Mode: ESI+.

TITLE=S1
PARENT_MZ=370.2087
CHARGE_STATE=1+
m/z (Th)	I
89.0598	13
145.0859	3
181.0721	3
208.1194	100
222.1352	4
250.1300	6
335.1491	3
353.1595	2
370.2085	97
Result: Small ions: 89.0598 C4H9O2+. Retention 5.6 min.

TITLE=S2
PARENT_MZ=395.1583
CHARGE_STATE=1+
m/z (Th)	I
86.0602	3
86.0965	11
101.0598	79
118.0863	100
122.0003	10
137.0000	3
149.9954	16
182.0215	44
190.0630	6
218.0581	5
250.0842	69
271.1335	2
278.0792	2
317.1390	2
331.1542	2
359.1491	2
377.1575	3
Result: Small ions: 118.0863 C5H12NO2+, 101.0598 C5H9O2+, 86.0965 C5H12N+. Retention 6.2 min.

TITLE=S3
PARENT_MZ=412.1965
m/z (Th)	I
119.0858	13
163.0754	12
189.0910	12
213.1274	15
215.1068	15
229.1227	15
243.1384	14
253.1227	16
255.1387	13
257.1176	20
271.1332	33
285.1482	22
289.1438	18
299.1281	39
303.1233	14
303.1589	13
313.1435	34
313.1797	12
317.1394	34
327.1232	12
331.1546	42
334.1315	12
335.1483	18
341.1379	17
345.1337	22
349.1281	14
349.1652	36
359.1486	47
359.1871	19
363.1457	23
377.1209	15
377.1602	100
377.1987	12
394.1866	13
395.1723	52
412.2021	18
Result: Precursor loses H2O to 394.1866, H2O + NH3 to 377.1602. Ion C20H30NO8+, likely [M+NH4]+ of C20H26O8; structure open. A better scan would help confirm this. Retention 5.8 min.

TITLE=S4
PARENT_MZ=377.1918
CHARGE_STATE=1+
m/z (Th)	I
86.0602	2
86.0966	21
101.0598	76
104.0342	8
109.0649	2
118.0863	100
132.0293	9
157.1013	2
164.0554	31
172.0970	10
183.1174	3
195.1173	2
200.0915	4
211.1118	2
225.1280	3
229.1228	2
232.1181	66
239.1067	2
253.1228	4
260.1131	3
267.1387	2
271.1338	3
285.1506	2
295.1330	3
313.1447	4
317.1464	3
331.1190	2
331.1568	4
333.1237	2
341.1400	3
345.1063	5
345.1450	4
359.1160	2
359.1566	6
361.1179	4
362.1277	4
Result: Small ions: 118.0863 C5H12NO2+, 101.0598 C5H9O2+, 86.0966 C5H12N+. Commonly read as 86.0966 (leucine or isoleucine immonium), though other structures fit. Tentative formulas, best first: C16H29N2O8+ (75% of fragment height). Retention 4.9 min.

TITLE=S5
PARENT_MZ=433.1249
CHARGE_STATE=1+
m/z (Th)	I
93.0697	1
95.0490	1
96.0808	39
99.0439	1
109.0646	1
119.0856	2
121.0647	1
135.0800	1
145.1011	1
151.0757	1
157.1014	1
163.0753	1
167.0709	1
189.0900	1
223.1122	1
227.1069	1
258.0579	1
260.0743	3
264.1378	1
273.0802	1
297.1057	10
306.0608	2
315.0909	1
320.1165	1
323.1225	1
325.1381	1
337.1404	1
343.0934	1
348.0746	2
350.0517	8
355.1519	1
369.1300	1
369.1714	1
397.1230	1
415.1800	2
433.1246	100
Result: Small ions: 96.0808 C6H10N+. Tentative formulas, best first: C20H21N2O9+ (73% of fragment height). Retention 5.2 min.

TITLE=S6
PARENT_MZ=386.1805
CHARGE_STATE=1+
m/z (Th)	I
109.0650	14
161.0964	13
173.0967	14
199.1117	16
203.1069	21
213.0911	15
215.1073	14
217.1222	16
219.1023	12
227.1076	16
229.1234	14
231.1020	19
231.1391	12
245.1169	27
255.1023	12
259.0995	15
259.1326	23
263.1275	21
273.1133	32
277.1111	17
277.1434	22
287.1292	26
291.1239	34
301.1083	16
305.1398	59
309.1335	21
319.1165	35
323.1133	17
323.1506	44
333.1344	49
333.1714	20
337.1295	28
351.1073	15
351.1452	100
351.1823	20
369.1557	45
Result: Ion C18H28NO8+, likely [M+NH4]+ of C18H24O8; structure open. Retention 5.3 min.

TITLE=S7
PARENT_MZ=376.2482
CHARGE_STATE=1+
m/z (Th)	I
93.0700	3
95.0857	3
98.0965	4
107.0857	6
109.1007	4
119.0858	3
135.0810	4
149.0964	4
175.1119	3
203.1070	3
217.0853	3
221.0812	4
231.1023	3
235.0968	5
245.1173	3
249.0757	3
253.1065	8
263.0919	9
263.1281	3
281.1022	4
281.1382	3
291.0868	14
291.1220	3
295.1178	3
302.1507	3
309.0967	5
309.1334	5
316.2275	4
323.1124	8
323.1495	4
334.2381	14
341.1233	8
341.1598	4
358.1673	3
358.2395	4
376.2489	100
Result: Precursor loses C2H2O to 334.2381, C2H4O2 to 316.2275. The ion is C22H34NO4+. Retention 5.6 min.

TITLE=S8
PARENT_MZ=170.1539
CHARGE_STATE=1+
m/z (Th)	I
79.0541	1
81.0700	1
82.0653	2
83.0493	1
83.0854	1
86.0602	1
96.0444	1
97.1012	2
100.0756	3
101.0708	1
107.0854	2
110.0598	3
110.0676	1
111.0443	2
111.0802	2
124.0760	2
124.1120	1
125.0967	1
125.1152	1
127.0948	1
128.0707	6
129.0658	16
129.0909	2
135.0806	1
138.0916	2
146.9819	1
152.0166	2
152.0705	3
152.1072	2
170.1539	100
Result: Tentative composition C10H20NO+. May be an in-source fragment. Retention 4.8 min.

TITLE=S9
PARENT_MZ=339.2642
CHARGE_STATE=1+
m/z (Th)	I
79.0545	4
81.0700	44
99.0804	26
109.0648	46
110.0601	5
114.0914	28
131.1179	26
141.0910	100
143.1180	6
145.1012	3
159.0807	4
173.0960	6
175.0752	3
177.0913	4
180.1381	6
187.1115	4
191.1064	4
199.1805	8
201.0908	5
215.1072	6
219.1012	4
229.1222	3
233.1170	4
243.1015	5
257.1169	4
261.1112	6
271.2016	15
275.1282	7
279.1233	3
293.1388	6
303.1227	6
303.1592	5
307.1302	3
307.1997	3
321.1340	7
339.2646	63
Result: Precursor loses C5H8 to 271.2016. Tentative composition C19H35N2O3+. Retention 5.2 min.

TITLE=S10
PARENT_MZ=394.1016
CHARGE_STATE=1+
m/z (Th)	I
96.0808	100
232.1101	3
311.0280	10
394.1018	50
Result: Small ions: 96.0808 C6H10N+. Tentative formulas, best first: C19H19F2NO4P+ (88% of fragment height). Retention 5.7 min.

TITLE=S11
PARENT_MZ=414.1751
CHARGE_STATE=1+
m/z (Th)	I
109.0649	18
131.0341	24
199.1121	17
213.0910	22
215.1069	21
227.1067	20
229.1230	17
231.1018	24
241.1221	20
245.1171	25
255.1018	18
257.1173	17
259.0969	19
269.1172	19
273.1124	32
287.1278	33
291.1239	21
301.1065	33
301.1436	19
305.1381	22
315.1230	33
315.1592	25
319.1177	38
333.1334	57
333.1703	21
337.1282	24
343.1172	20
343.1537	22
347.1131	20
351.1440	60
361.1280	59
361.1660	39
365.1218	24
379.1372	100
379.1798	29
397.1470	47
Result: Precursor loses H2O + NH3 to 379.1372. Ion C19H28NO9+, likely [M+NH4]+ of C19H24O9; structure open. Retention 4.8 min.

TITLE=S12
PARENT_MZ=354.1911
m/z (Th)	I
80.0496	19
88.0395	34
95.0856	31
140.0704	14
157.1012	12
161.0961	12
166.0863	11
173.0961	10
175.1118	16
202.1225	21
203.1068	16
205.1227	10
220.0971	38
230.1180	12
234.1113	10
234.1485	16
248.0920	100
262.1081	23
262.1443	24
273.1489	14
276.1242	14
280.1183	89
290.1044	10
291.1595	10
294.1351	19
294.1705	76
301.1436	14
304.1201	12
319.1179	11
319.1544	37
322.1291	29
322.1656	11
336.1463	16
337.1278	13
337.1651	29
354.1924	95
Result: Precursor loses NH3 to 337.1651, CH4O to 322.1656, H2O + NH3 to 319.1544, C2H4O2 to 294.1705. The ion is C18H28NO6+. Retention 5.8 min.

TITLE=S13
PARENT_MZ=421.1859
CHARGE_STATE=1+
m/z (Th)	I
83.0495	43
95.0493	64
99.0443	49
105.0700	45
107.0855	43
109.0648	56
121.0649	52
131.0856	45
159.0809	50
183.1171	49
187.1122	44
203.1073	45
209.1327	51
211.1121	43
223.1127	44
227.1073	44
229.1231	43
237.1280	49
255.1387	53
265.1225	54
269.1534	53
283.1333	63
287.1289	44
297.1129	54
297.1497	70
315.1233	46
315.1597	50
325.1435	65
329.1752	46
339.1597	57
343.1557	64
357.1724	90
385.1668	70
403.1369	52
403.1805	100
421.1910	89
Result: Tentative composition C22H29O8+. Retention 5.7 min.

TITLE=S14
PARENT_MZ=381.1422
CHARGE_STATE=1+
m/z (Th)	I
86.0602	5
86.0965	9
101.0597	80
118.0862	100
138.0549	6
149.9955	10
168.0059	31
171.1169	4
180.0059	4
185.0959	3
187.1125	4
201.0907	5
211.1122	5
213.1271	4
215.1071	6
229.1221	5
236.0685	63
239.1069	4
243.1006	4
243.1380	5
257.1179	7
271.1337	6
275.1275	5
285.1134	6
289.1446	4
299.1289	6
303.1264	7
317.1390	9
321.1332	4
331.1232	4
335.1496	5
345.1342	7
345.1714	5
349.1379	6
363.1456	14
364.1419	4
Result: Small ions: 118.0862 C5H12NO2+, 101.0597 C5H9O2+, 86.0965 C5H12N+. Retention 5.0 min.

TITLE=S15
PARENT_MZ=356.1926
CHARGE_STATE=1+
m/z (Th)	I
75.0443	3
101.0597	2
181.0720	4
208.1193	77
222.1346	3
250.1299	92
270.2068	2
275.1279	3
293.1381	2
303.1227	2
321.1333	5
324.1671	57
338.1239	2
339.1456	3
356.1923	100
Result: Precursor loses CH4O to 324.1671. Tentative composition C14H30NO9+. A better scan would help confirm this. Retention 4.7 min.

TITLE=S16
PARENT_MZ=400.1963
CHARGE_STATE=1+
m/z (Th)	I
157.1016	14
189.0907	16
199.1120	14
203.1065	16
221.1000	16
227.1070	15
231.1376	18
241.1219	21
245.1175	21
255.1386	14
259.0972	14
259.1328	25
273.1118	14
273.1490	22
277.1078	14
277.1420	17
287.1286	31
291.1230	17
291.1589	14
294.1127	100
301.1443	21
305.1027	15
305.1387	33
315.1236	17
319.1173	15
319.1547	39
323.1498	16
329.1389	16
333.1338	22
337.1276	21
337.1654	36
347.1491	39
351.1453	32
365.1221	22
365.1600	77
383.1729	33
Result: Precursor loses H2O + NH3 to 365.1600. Ion C19H30NO8+, likely [M+NH4]+ of C19H26O8; structure open. Retention 5.9 min.

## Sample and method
Source given for the study: environmental samples
Instrument: Q Exactive
Run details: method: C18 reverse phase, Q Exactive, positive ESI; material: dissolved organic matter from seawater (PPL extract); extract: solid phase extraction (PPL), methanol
Data set: Lab ETNP 2017 and 2018
